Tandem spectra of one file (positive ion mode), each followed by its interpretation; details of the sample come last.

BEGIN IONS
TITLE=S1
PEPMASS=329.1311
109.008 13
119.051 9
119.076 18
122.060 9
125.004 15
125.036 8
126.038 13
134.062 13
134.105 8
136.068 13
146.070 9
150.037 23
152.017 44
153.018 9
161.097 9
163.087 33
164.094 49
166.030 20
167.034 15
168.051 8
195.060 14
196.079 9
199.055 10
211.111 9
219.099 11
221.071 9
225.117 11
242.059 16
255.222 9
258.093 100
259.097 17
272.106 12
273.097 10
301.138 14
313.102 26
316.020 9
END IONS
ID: Small ions: 146.070 C8H8N3+. RT = 402 s

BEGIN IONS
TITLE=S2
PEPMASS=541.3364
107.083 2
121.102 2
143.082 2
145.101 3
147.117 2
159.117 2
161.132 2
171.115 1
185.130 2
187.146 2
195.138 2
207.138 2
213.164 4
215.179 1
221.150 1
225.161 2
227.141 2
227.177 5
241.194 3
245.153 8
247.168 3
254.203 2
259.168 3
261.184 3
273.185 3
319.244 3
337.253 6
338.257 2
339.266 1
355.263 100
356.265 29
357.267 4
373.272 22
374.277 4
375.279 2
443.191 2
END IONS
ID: C29H49O9+; most likely C29H48O9 as [M+H]+. No structure assigned. Some main peaks are unassigned, so the spectrum may be mixed. RT = 403 s

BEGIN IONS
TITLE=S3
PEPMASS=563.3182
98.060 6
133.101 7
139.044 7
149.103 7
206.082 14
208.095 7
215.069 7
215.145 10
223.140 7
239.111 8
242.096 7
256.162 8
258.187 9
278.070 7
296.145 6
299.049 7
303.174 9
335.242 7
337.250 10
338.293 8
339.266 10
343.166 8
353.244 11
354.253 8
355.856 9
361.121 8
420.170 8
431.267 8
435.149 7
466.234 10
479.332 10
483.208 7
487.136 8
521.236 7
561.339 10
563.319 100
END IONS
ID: Composition C29H48NaO9+; not identified further. This ion alone may not settle the call. RT = 404 s

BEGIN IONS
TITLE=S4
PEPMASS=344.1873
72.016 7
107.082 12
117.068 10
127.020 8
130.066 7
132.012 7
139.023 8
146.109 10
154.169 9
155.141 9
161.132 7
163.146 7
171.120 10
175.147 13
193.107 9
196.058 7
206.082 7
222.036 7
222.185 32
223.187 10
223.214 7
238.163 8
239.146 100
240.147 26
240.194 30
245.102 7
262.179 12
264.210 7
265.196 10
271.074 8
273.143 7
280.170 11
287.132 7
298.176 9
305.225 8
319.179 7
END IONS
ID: Mass differences fit CH2O2 + H2O to 280.170. Small ions: 161.132 C12H17+. Candidate ion formulas, none certain: C17H30NO4S+ 0.13. RT = 414 s

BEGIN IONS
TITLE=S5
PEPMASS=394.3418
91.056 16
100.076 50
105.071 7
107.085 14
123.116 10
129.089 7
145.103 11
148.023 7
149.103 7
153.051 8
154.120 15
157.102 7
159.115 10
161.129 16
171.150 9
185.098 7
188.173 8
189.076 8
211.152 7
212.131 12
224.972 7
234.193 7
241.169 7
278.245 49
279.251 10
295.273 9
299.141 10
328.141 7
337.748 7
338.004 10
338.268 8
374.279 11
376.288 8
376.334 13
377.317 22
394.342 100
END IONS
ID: Candidate ion formulas, none certain: C23H44N3O2+ 0.94. Top candidate: [M+H]+ of C23H43N3O2. Assuming C23H44N3O2+: peaks explained: 377.317 C23H41N2O2+, 295.273 C18H35N2O+, 278.245 C18H32NO+, 159.115 C12H15+, 157.102 C12H13+, 123.116 C9H15+, 107.085 C8H11+, 100.076 C5H10NO+. RT = 418 s

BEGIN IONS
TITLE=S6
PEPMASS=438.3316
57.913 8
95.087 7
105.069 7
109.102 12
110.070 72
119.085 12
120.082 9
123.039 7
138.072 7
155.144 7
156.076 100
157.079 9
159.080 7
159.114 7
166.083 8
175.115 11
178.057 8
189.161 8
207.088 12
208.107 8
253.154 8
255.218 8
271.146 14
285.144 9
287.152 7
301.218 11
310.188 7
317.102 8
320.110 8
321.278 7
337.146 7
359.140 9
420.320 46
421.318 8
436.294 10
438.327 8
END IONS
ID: Best ion formula, uncertain: C24H44N3O4+. Class: Carboxylic acids and derivatives. (p = 0.85). RT = 452 s.
Possible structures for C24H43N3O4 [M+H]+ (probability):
  CCCCCCCCCCCCCCCC(O)CC(=O)NC(Cc1cnc[nH]1)C(=O)O (in silico) 0.12
  CCCCCCCCCCCCCCCCC(O)C(=O)NC(Cc1cnc[nH]1)C(=O)O (in silico) 0.06
  something else 0.82
Peak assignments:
  105.069 = C8H9+
  109.102 = C8H13+
  110.070 = C5H8N3+
  119.085 = C9H11+
  123.039 = C2H7N2O4+
  156.076 = C6H10N3O2+
  159.080 = C11H11O+
  166.083 = C4H12N3O4+
  207.088 = C11H13NO3+•
  208.107 = C10H14N3O2+
  253.154 = C13H21N2O3+ (C11H23NO lost)
  321.278 = C21H37O2+ (C3H7N3O2 lost)
  420.320 = C24H42N3O3+ (H2O lost)
  438.327 = C24H44N3O4+ precursor

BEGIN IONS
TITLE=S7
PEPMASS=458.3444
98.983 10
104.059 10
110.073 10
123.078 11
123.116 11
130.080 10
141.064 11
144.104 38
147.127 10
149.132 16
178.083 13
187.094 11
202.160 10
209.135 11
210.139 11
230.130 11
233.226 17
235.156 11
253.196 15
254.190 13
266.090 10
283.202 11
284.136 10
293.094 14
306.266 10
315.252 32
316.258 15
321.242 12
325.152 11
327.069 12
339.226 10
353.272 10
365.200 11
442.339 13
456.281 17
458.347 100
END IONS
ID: Small ions: 149.132 C11H17+, 123.116 C9H15+. RT = 475 s

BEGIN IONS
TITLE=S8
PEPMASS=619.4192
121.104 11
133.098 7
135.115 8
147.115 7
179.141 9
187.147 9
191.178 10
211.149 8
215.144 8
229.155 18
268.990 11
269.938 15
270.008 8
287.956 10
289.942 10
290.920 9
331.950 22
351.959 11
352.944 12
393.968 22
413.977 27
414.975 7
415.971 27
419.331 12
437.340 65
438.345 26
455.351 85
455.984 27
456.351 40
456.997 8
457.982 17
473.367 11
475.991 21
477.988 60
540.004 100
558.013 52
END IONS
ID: Composition C36H59O8+; not identified further. Some main peaks are unassigned, so the spectrum may be mixed. RT = 477 s

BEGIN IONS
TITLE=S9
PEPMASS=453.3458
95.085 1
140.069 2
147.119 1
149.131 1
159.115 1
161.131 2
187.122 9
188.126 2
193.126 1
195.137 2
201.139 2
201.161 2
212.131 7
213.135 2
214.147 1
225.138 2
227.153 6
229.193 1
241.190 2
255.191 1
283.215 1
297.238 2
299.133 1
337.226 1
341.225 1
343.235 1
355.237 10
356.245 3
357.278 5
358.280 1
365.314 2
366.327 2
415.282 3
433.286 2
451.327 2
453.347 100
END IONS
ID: Small ions: 95.085 C7H11+. Candidate ion formulas, none certain: C29H45N2O2+ 0.16. RT = 508 s

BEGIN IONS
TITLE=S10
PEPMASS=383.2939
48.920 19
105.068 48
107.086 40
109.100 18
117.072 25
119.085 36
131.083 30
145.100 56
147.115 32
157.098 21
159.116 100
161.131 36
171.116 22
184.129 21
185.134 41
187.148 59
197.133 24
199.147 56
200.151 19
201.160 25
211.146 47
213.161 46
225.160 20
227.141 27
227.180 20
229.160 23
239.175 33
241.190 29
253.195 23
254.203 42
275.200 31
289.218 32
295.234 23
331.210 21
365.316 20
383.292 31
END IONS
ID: Best ion formula, uncertain: C26H39O2+. RT = 523 s

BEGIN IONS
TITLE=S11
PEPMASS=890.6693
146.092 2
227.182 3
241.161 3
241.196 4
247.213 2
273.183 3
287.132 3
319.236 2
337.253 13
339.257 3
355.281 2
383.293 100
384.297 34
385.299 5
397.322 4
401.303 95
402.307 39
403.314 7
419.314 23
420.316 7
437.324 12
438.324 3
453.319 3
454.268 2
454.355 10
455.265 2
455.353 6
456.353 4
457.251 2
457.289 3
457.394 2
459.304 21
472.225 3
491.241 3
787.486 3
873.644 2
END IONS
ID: Best ion formula, uncertain: C52H92NO10+. This ion alone may not settle the call. (p = 0.76). RT = 523 s.
Peak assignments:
  337.253 = C24H33O+
  383.293 = C26H39O2+
  401.303 = C26H41O3+
  419.314 = C26H43O4+
  437.324 = C26H45O5+
  459.304 = C35H39+

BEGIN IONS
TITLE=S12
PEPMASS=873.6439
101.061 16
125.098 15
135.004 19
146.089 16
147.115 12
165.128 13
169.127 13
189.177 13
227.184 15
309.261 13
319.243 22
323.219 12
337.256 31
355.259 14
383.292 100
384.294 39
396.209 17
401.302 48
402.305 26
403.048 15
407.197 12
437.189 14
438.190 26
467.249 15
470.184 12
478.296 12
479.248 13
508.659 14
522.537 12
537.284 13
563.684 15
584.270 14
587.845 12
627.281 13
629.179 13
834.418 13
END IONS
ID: Composition C52H89O10+; not identified further. This scan alone may not settle the call. RT = 525 s

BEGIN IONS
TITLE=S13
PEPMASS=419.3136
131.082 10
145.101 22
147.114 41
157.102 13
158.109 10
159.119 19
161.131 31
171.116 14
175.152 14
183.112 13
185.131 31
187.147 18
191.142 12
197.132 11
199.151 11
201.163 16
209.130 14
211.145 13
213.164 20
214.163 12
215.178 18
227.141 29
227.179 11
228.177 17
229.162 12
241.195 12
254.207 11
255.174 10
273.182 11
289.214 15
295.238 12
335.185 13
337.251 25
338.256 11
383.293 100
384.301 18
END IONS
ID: Best ion formula, uncertain: C26H43O4+. Class: Steroids and steroid derivatives. (p = 0.80). RT = 526 s.
Peak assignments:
  145.101 = C11H13+
  158.109 = C12H14+•
  161.131 = C12H17+
  171.116 = C13H15+
  185.131 = C14H17+
  187.147 = C14H19+
  191.142 = C13H19O+
  197.132 = C15H17+
  201.163 = C15H21+
  213.164 = C16H21+
  215.178 = C16H23+
  227.141 = C16H19O+ (C10H24O3 lost)
  227.179 = C17H23+ (C9H20O4 lost)
  241.195 = C18H25+ (C8H18O4 lost)
  289.214 = C19H29O2+ (C7H14O2 lost)
  337.251 = C24H33O+ (C2H10O3 lost)
  383.293 = C26H39O2+ (2 H2O lost)
  384.301 = C26H40O2+•

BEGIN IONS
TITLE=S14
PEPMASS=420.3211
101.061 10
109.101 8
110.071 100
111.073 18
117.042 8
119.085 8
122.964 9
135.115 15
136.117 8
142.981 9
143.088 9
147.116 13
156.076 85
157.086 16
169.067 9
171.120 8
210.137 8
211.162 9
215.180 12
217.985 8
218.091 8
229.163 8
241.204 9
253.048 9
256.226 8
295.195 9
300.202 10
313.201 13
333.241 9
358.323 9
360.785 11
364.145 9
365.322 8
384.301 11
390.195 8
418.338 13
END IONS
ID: A weak lead: FA 18:1 amide of histidine, C24H41N3O3, [M+H]+. (p = 0.50). RT = 537 s.
Peak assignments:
  109.101 = C8H13+
  110.071 = C5H8N3+
  119.085 = C9H11+
  147.116 = C11H15+
  156.076 = C6H10N3O2+
  157.086 = C8H13O3+
  218.091 = C11H12N3O2+
  256.226 = C15H30NO2+ (C9H12N2O lost)
  333.241 = C21H33O3+ (C3H9N3 lost)
  384.301 = C24H38N3O+ (2 H2O lost)

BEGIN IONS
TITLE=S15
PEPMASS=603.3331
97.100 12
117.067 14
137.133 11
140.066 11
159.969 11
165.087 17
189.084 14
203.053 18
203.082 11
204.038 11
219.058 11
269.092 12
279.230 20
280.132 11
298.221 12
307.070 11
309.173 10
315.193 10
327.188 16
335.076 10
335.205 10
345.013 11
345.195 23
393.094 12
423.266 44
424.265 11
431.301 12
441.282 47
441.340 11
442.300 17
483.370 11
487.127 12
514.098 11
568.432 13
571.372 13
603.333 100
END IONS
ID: Best ion formula, uncertain: C28H52NaO12+. RT = 566 s

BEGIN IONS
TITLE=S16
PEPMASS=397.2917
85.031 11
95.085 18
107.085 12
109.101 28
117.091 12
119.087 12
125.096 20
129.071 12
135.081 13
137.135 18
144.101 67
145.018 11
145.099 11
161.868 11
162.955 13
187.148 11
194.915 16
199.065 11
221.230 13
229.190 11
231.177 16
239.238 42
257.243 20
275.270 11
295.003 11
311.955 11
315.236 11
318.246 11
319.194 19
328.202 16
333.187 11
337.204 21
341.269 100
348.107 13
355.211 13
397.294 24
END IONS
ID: Small ions: 135.081 C9H11O+, 117.091 C6H13O2+, 109.101 C8H13+, 107.085 C8H11+, 95.085 C7H11+. RT = 573 s

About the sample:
Listed for the study as a whole: Homo sapiens, Rattus norvegicus
Instrument: maXis
Preparation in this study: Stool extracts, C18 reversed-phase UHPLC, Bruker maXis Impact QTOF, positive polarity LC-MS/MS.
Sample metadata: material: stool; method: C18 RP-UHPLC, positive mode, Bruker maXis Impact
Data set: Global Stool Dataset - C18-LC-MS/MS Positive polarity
Keywords: Stool
